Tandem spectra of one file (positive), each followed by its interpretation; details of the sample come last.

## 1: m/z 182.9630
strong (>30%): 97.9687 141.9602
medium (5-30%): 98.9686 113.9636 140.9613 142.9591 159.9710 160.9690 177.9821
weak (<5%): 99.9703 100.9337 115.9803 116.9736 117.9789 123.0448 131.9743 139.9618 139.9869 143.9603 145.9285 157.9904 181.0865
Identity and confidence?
Likely inorganic or metal-containing ion. (p = 0.80). Elutes at 898 s.

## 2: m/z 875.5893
strong (>30%): 815.5689 872.6243 873.6334 875.5931 [C48H84NaO12+ (precursor)]
medium (5-30%): 259.0995 260.1007 277.1096 [C15H17O5+] 287.0951 [C9H19O10+] 305.1046 316.1571 323.1130 324.1124 379.1846 420.2065 553.2801 593.2809 595.2795 [C28H44NaO12+] 703.4603 812.6008 813.5984 816.5701 871.5970
What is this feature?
Best ion formula, uncertain: C48H84NaO12+. (p = 0.57). Elutes at 804 s.

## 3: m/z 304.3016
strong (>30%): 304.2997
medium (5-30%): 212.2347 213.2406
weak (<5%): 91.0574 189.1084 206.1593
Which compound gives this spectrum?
Best ion formula, uncertain: C21H38N+. Elutes at 770 s.

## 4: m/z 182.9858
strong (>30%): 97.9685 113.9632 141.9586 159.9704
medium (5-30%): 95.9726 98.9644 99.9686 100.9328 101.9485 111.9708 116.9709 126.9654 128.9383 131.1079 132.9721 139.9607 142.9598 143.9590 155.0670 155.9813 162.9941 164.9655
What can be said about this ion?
Likely inorganic or metal-containing ion. (p = 0.80). Elutes at 863 s.

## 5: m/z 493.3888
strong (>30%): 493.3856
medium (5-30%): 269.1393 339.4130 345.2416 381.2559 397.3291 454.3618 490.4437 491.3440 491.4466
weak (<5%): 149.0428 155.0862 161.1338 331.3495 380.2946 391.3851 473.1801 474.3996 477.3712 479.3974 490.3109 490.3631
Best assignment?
Best ion formula, uncertain: C28H54NaO5+. A better scan would help confirm this. Elutes at 781 s.

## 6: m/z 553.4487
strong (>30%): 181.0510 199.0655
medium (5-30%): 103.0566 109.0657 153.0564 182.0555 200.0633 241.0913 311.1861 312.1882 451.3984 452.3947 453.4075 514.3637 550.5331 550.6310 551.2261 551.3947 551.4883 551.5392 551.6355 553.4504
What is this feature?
Composition C33H61O6+; not identified further. A better scan would help confirm this. Elutes at 795 s.

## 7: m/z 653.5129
strong (>30%): 122.0961 [C8H12N+]
medium (5-30%): 106.0511 [C3H8NO3+] 123.0975 145.0619 [C5H9N2O3+] 251.2375 [C17H31O+] 280.2622 [C18H34NO+] 308.2571 [C19H34NO2+] 309.2630 328.2466 [C18H34NO4+] 335.1453 363.1734 391.1951 413.2970 [C22H41N2O5+] 419.2345 548.4648 [C34H62NO4+] 635.4973 [C37H67N2O6+] 636.5015 650.4574 650.5593 650.6255 651.4223 653.5119 [C37H69N2O7+ (precursor)]
Identity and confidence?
C37H69N2O7+; most likely C37H68N2O7 as [M+H]+. No structure assigned. (p = 0.75). Elutes at 761 s.
Ranked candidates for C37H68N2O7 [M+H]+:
  CC(C)CCCCCCCC=CCCC(=O)OC(CCCCCCCCCCCC(C)C)CC(=O)NCC(=O)NC(CO)C(=O)O: 0.43
  CCCCCC=CCCCCCCCC(=O)OC(CCCCCCCC)CCCCCCCC(=O)NCC(=O)NC(CO)C(=O)O: 0.12
  not listed: 0.45

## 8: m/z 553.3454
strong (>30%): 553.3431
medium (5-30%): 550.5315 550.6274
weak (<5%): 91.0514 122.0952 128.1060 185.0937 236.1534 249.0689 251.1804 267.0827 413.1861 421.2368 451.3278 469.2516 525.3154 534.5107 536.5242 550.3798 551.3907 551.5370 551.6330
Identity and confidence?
Composition C32H51NaO4P+; not identified further. This ion alone may not settle the call. Elutes at 756 s.

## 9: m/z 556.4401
strong (>30%): 128.0701 [C6H10NO2+] 165.0910 [C10H13O2+] 556.4390 [C35H58NO4+ (precursor)]
medium (5-30%): 107.0843 [C8H11+] 129.0700 [C10H9+] 130.0750 166.0963 177.1326 205.1146 206.1280 429.3644 430.3720 [C28H48NO2+] 509.8568 553.3640 553.4355 553.5520 554.2896 554.4307 554.5590
Which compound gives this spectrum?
Best ion formula, uncertain: C35H58NO4+. (p = 0.83). Elutes at 838 s.

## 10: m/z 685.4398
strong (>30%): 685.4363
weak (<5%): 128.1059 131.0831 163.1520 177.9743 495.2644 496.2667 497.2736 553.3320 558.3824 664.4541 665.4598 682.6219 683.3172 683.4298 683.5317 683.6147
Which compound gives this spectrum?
Composition C42H63NaO4P+; not identified further. This ion alone may not settle the call. Elutes at 840 s.

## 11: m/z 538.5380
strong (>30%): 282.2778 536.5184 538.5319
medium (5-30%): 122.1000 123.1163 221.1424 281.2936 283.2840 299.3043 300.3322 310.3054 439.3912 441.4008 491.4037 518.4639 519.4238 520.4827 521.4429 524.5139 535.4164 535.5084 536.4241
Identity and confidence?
Best ion formula, uncertain: C34H69N2O2+. The selected precursor is its M+1 isotope peak. Elutes at 769 s.

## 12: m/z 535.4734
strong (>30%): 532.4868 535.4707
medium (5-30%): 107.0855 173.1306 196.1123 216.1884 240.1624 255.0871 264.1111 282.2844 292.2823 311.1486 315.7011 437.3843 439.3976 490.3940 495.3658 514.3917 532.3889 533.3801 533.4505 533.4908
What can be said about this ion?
Composition C32H64NaO4+; not identified further. This ion alone may not settle the call. Elutes at 776 s.

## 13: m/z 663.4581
strong (>30%): 439.2052 [C26H32O4P+] 495.2648 [C30H40O4P+] 496.2682 607.3894 [C38H56O4P+] 663.4552 [C42H64O4P+ (precursor)]
medium (5-30%): 383.1422 [C22H24O4P+] 384.1516 440.2060 441.2134 497.2724 551.3290 [C34H48O4P+] 552.3340 608.3936
weak (<5%): 108.0888 146.1200 307.1101 364.1718 498.2811 553.3258 609.3908 659.6523 661.4594
What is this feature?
[M+H]+ of C42H63O4P, probably Tris(2,4-di-tert-butylphenyl)phosphate, CC(C)(C)c1ccc(OP(=O)(Oc2ccc(C(C)(C)C)cc2C(C)(C)C)Oc2ccc(C(C)(C)C)cc2C(C)(C)C)c(C(C)(C)C)c1. Likely class: Organic phosphoric acids and derivatives. (p = 0.74). Elutes at 840 s.
Ranked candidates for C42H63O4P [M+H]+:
  Tris(2,4-di-tert-butylphenyl)phosphate, CC(C)(C)c1ccc(OP(=O)(Oc2ccc(C(C)(C)C)cc2C(C)(C)C)Oc2ccc(C(C)(C)C)cc2C(C)(C)C)c(C(C)(C)C)c1: 0.74
  not listed: 0.26

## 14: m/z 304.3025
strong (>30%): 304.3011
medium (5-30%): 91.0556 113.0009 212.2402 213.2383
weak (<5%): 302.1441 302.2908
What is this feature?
Best ion formula, uncertain: C21H38N+. A better scan would help confirm this. Elutes at 831 s.

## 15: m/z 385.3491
strong (>30%): 385.3474 [C27H45O+ (precursor)]
medium (5-30%): 109.0651 [C7H9O+] 367.3360 [C27H43+]
weak (<5%): 97.0640 [C6H9O+] 109.0992 123.0807 [C8H11O+] 137.0936 142.0819 145.1006 [C11H13+] 147.1150 [C11H15+] 159.1155 [C12H15+] 173.1335 [C13H17+] 229.1917 233.1954 241.1990 289.2872 [C21H37+] 327.3038 [C24H39+] 368.3303 371.2307 383.2838 383.3362 383.3661
Best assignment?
Best ion formula, uncertain: C27H45O+. (p = 0.86). Elutes at 780 s.

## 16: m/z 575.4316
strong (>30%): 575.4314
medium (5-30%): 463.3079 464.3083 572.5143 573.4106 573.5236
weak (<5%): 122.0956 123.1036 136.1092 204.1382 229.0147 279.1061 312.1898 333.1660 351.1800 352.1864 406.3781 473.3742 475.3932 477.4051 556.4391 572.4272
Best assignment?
Best ion formula, uncertain: C33H60NaO6+. A better scan would help confirm this. Elutes at 794 s.

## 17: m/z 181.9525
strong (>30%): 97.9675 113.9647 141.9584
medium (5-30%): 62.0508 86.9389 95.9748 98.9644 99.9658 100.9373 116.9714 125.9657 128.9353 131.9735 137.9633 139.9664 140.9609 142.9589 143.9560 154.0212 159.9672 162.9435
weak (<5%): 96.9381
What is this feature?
Likely inorganic or metal-containing ion. (p = 0.80). Elutes at 871 s.

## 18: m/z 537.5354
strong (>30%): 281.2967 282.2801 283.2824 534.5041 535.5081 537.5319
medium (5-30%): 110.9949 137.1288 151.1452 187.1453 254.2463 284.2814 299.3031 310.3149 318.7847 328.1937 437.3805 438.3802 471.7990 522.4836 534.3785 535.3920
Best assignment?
Best ion formula, uncertain: C34H69N2O2+. Elutes at 766 s.

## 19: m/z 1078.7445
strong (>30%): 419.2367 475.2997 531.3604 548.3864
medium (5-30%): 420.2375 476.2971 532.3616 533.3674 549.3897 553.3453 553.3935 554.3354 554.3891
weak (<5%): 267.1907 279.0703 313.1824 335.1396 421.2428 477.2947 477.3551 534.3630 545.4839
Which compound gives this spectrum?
Composition C64H106NO8P2+; not identified further. This ion alone may not settle the call. Much of the strong signal is not assigned to this ion. Elutes at 759 s.

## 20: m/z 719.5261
strong (>30%): 659.5021 [C39H72KO5+] 660.5038 719.5208 [C41H76KO7+ (precursor)]
medium (5-30%): 146.1198 185.1068 187.1214 358.1757 522.5251 540.5384 661.5088 662.5131 716.4976
weak (<5%): 145.1036 186.1230 189.1440 206.1279 247.8285 309.2142 380.3170 419.2345 652.4113 717.5034
What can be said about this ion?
Best ion formula, uncertain: C41H76KO7+. This ion alone may not settle the call. (p = 0.73). Elutes at 759 s.

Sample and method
Organism or sample type: Cyanobacteria
MS platform: maXis
Study design: A crude extract library of field-collected marine cyanobacteria from Panama and the Red Sea, profiled by LC-MS/MS for natural product discovery. Each run is a different field collection, with no designed comparison between groups.
Preparation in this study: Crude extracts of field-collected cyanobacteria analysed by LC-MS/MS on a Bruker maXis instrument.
Method: maXis LC-MS/MS
Material: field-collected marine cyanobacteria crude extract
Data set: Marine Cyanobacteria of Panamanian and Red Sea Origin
